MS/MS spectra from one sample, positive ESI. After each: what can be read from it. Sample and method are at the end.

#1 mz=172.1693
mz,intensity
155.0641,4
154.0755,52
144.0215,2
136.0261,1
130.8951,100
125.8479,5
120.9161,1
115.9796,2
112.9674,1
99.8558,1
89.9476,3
Best ion formula, uncertain: C10H22NO+. Much of the strong signal is not assigned to this ion. The spectrum may be mixed. RT 7.7 min. Energy setting: 35.

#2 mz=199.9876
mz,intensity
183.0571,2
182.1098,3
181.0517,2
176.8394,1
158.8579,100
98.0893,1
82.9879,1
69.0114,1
Reads as inorganic or metal-containing ion. This scan alone may not settle the call. The spectrum may be mixed. RT 7.8 min. Energy setting: 35.

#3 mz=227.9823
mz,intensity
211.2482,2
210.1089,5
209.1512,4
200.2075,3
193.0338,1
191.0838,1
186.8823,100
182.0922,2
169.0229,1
Reads as inorganic or metal-containing ion. This scan alone may not settle the call. RT 7.8 min. Energy setting: 35.

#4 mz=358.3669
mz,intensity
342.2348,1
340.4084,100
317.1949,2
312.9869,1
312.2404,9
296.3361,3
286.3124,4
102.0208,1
Best ion formula, uncertain: C22H48NO2+. This scan alone may not settle the call. Much of the strong signal is not assigned to this ion. RT 7.9 min. Energy setting: 35.

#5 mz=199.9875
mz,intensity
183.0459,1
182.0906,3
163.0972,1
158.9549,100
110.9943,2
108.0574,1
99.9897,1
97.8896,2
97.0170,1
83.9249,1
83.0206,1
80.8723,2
Reads as inorganic or metal-containing ion. This scan alone may not settle the call. RT 8.1 min. Energy setting: 35.

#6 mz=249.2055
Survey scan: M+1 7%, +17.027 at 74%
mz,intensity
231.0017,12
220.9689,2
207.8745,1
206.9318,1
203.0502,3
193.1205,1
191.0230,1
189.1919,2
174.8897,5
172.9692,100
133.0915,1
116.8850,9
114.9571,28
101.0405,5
Reads as inorganic or metal-containing ion. This scan alone may not settle the call. RT 8.2 min. Energy setting: 35.

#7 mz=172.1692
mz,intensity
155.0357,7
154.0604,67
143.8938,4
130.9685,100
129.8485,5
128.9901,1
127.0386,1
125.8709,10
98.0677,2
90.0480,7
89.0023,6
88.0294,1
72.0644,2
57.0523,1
Best ion formula, uncertain: C10H22NO+. Much of the strong signal is not assigned to this ion. RT 8.2 min. Energy setting: 35.

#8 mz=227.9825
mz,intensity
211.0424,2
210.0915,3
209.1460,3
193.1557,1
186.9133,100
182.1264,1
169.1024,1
Reads as inorganic or metal-containing ion. This scan alone may not settle the call. RT 8.3 min. Energy setting: 35.

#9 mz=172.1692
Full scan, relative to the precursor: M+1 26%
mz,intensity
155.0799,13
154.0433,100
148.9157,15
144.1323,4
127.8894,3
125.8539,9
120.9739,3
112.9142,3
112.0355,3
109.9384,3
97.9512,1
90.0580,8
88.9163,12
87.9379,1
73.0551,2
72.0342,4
Best ion formula, uncertain: C10H22NO+. Much of the strong signal is not assigned to this ion. RT 8.5 min. Energy setting: 35.

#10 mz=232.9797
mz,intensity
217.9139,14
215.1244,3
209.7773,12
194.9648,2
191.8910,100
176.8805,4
Reads as inorganic or metal-containing ion. This scan alone may not settle the call. RT 8.5 min. Energy setting: 35.

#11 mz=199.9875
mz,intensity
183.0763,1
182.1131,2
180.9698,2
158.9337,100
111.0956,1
Reads as inorganic or metal-containing ion. The spectrum may be mixed. RT 8.5 min. Energy setting: 35.

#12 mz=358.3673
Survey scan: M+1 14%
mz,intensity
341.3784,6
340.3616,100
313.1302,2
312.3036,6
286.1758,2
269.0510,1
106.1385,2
Best ion formula, uncertain: C22H48NO2+. RT 8.7 min. Energy setting: 35.

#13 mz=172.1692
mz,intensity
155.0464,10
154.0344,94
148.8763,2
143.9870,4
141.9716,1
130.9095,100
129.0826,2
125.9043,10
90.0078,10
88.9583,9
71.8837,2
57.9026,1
Best ion formula, uncertain: C10H22NO+. Much of the strong signal is not assigned to this ion. The spectrum may be mixed. RT 9.0 min. Energy setting: 35.

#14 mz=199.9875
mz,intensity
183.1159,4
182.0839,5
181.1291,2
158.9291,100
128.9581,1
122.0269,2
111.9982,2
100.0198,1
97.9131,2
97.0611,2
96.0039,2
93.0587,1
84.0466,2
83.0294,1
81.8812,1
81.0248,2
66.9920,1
Reads as inorganic or metal-containing ion. This scan alone may not settle the call. RT 9.0 min. Energy setting: 35.

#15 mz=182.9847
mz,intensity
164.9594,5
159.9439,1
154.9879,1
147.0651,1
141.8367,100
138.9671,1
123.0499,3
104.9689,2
Reads as inorganic or metal-containing ion. RT 9.1 min. Energy setting: 35.

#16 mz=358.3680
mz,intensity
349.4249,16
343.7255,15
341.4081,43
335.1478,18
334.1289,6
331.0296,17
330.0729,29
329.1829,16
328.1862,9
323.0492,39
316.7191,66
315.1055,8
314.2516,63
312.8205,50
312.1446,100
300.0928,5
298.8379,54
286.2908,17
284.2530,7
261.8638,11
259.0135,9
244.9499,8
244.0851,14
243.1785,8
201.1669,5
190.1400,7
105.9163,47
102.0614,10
Best ion formula, uncertain: C22H48NO2+. Much of the strong signal is not assigned to this ion. RT 9.2 min. Energy setting: 35.

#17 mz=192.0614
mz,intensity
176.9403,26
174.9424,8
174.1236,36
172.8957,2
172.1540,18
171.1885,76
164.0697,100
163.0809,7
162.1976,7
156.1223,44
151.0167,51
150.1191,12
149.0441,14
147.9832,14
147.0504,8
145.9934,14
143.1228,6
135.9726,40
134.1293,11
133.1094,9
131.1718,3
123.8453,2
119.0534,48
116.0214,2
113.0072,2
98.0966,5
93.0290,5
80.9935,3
Unassigned. RT 9.2 min. Energy setting: 35.

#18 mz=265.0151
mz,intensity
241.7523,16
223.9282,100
Reads as inorganic or metal-containing ion. This scan alone may not settle the call. RT 9.2 min. Energy setting: 35.

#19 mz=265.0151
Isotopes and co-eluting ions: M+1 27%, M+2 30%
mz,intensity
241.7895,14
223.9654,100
Reads as inorganic or metal-containing ion. This scan alone may not settle the call. RT 9.3 min. Energy setting: 35.

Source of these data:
Listed for the study as a whole: Petroselinum crispum, blank sample
Mass spectrometer: LTQ-FT (Thermo Fisher Scientific)
This injection: cultivar: Paramount; organism: Petroselinum crispum; treatment: greenhouse grown, 15N labeled; tissue: shoot
Project: LC-MS analysis of parsley
